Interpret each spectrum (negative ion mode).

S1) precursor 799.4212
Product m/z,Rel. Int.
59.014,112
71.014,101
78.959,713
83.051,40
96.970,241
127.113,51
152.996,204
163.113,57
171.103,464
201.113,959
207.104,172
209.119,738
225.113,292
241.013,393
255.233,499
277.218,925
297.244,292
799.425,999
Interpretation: By mass alone: 171.103 C9H15O3-, 163.113 C11H15O-, 127.113 C8H15O-, 71.014 C3H3O2-, 59.014 C2H3O2-. No formula scored well. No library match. Energy setting: 27.5.

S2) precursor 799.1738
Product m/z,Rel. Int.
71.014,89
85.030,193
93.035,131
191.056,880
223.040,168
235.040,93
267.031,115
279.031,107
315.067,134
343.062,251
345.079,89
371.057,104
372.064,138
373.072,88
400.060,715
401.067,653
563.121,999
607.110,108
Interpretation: By mass alone: 93.035 C6H5O-, 85.030 C4H5O2-, 71.014 C3H3O2-. No formula scored well. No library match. Energy setting: 27.5.

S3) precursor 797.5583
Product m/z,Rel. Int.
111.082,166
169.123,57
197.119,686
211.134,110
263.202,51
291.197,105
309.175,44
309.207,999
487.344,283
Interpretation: By mass alone: 169.123 C10H17O2-, 111.082 C7H11O-. No formula scored well. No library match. Energy setting: 27.5.

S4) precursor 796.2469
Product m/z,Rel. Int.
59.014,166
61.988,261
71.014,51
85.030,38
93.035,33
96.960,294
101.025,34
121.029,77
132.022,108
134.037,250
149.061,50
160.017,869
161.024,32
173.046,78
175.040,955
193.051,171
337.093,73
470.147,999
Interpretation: By mass alone: 173.046 C7H9O5-, 71.014 C3H3O2-, 59.014 C2H3O2-. No formula scored well. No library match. Energy setting: 27.5.

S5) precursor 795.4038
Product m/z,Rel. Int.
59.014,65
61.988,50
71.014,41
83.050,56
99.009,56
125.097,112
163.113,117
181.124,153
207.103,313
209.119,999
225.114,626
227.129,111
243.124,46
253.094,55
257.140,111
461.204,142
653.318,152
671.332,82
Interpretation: By mass alone: 163.113 C11H15O-, 125.097 C8H13O-, 99.009 C4H3O3-, 83.050 C5H7O-, 59.014 C2H3O2-. No formula scored well. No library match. Energy setting: 27.5.

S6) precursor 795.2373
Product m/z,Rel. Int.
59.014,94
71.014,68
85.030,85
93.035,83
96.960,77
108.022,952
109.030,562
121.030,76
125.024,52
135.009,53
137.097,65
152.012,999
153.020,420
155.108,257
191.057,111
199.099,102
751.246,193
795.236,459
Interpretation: By mass alone: 155.108 C9H15O2-, 137.097 C9H13O-, 125.024 C6H5O3-, 109.030 C6H5O2-, 93.035 C6H5O-, 85.030 C4H5O2-, 71.014 C3H3O2-, 59.014 C2H3O2-. No formula scored well. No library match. Energy setting: 27.5.

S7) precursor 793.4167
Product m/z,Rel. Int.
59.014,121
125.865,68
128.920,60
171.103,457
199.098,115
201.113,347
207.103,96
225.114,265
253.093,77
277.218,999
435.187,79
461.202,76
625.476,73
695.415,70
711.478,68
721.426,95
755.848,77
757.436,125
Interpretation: By mass alone: 59.014 C2H3O2-. No formula scored well. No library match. Energy setting: 27.5.

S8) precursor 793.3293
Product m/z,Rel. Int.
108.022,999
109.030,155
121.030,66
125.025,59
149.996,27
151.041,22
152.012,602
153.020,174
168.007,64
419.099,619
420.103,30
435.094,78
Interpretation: By mass alone: 125.025 C6H5O3-, 109.030 C6H5O2-. No formula scored well. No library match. Energy setting: 27.5.

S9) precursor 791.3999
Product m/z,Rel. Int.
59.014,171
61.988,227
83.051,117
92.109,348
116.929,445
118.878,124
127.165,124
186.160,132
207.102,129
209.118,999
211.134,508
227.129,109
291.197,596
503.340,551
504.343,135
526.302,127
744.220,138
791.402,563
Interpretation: By mass alone: 83.051 C5H7O-, 59.014 C2H3O2-. No formula scored well. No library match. Energy setting: 27.5.

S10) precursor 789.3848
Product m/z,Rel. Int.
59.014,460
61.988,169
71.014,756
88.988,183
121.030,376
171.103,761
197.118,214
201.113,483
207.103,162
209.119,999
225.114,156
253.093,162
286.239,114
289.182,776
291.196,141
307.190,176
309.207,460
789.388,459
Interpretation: By mass alone: 171.103 C9H15O3-, 71.014 C3H3O2-, 59.014 C2H3O2-. No formula scored well. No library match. Energy setting: 27.5.

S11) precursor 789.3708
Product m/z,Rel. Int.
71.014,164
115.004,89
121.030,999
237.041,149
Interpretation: Tentative composition C41H57O15-. Energy setting: 27.5.
Annotated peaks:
  m/z 71.014 C3H3O2-
  m/z 115.004 C4H3O4-
  m/z 121.030 C7H5O2-
  m/z 237.041 C11H9O6-

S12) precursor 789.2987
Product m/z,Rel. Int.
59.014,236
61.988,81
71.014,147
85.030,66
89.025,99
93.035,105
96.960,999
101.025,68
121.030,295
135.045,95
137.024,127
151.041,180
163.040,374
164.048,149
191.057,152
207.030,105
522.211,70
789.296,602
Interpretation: By mass alone: 101.025 C4H5O3-, 93.035 C6H5O-, 89.025 C3H5O3-, 85.030 C4H5O2-, 71.014 C3H3O2-, 59.014 C2H3O2-. No formula scored well. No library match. Energy setting: 27.5.

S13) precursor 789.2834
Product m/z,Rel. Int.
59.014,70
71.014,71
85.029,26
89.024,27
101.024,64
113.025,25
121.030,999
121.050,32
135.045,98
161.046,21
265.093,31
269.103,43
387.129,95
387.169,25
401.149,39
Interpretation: Tentative composition C35H49O20-. Energy setting: 27.5.
Annotated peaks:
  m/z 59.014 C2H3O2-
  m/z 71.014 C3H3O2-
  m/z 101.024 C4H5O3-
  m/z 121.030 C7H5O2-
  m/z 135.045 C8H7O2-
  m/z 269.103 C13H17O6-
  m/z 387.129 C17H23O10-

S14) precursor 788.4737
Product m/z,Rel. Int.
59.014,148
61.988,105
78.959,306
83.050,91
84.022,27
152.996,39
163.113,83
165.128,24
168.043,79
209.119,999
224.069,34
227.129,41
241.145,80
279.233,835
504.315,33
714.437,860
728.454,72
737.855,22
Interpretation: Tentative composition C40H71NO12P-. Energy setting: 27.5.
Annotated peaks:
  m/z 59.014 C2H3O2-
  m/z 78.959 O3P-
  m/z 83.050 C5H7O-
  m/z 163.113 C11H15O-
  m/z 168.043 C4H11NO4P-
  m/z 209.119 C12H17O3-
  m/z 227.129 C12H19O4-
  m/z 241.145 C13H21O4-
  m/z 279.233 C18H31O2-
  m/z 714.437 C37H65NO10P- (loss of C3H6O2)
  m/z 728.454 C38H67NO10P- (loss of C2H4O2)

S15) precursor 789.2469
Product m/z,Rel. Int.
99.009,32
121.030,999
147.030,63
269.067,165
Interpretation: Tentative composition C34H45O21-. Energy setting: 27.5.
Annotated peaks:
  m/z 121.030 C7H5O2-
  m/z 147.030 C5H7O5-
  m/z 269.067 C12H13O7-
Chance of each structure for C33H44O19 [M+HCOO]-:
  14% CC1COC2(CC1OC(=O)c1ccccc1)OC1CC(C(=O)OC3OC(CO)C(O)C(O)C3OC3OC(CO)C(O)C(O)C3O)CC(O)C1(O)C2=O
  86% other

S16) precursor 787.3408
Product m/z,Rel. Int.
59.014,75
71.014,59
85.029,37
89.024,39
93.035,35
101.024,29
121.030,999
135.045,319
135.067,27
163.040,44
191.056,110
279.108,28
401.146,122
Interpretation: By mass alone: 71.014 C3H3O2-, 59.014 C2H3O2-. No formula scored well. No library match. Energy setting: 27.5.

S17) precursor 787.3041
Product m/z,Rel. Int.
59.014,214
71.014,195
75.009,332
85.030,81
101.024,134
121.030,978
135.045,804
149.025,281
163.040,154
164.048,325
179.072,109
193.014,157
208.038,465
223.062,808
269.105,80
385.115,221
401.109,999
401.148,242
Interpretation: By mass alone: 101.024 C4H5O3-, 85.030 C4H5O2-, 75.009 C2H3O3-, 71.014 C3H3O2-, 59.014 C2H3O2-. No formula scored well. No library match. Energy setting: 27.5.

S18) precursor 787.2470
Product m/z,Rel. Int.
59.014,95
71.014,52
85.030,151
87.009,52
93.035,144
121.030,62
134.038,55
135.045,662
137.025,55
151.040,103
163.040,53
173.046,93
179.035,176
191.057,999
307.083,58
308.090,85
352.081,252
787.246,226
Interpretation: By mass alone: 173.046 C7H9O5-, 93.035 C6H5O-, 87.009 C3H3O3-, 85.030 C4H5O2-, 71.014 C3H3O2-, 59.014 C2H3O2-. No formula scored well. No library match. Energy setting: 27.5.

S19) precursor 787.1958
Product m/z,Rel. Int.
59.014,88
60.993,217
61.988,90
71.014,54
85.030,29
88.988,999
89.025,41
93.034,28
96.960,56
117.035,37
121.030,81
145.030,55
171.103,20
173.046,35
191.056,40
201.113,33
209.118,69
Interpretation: By mass alone: 71.014 C3H3O2-, 59.014 C2H3O2-. No formula scored well. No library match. Energy setting: 27.5.

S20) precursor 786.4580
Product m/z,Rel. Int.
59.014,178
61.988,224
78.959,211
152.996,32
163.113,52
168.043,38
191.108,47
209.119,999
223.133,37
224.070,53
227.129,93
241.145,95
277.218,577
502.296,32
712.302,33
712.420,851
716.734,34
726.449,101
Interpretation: By mass alone: 163.113 C11H15O-, 59.014 C2H3O2-. No formula scored well. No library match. Energy setting: 27.5.

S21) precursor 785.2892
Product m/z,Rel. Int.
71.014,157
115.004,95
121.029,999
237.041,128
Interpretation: By mass alone: 115.004 C4H3O4-, 71.014 C3H3O2-. No formula scored well. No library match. Energy setting: 27.5.

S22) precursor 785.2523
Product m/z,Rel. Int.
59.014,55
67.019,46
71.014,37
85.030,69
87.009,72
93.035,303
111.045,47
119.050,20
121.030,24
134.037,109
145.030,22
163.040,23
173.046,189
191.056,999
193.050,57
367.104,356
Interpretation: Tentative composition C35H45O20-. Energy setting: 27.5.
Annotated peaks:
  m/z 59.014 C2H3O2-
  m/z 67.019 C4H3O-
  m/z 85.030 C4H5O2-
  m/z 87.009 C3H3O3-
  m/z 93.035 C6H5O-
  m/z 111.045 C6H7O2-
  m/z 134.037 C8H6O2-•
  m/z 173.046 C7H9O5-
  m/z 191.056 C7H11O6-
  m/z 193.050 C10H9O4-
  m/z 367.104 C17H19O9-

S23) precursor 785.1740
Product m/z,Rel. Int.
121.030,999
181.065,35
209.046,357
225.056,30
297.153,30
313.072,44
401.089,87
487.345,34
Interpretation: Tentatively O=C(O)c1ccc(C(=O)OCCOC(=O)c2ccc(C(=O)OCCOC(=O)c3ccc(C(=O)OCCOC(=O)c4ccc(C(=O)OCCO)cc4)cc3)cc2)cc1 (C40H34O17, [M-H]-). Energy setting: 27.5.
Annotated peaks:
  m/z 121.030 C7H5O2-
  m/z 209.046 C10H9O5-
  m/z 313.072 C17H13O6-
  m/z 401.089 C20H17O9-
Chance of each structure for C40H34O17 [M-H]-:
  67% O=C(O)c1ccc(C(=O)OCCOC(=O)c2ccc(C(=O)OCCOC(=O)c3ccc(C(=O)OCCOC(=O)c4ccc(C(=O)OCCO)cc4)cc3)cc2)cc1
  33% other

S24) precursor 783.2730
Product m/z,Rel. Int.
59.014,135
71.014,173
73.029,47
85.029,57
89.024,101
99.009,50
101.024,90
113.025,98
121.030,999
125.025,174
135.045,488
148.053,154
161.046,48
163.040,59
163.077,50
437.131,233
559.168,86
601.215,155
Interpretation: By mass alone: 125.025 C6H5O3-, 113.025 C5H5O3-, 101.024 C4H5O3-, 89.024 C3H5O3-, 85.029 C4H5O2-, 71.014 C3H3O2-, 59.014 C2H3O2-. No formula scored well. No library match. Energy setting: 27.5.

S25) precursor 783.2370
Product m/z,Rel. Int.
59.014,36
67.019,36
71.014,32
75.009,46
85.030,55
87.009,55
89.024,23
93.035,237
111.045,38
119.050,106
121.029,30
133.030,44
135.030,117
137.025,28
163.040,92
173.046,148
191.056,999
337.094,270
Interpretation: By mass alone: 93.035 C6H5O-, 87.009 C3H3O3-, 85.030 C4H5O2-. Possible markers: 93.035 (phenolate). No formula scored well. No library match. Energy setting: 27.5.

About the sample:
Organism listed for the study: Prunus persica
Acquired on: Q Exactive
Title: Reference metabolome of Prunus persica, several tissues, redundant spectra removed
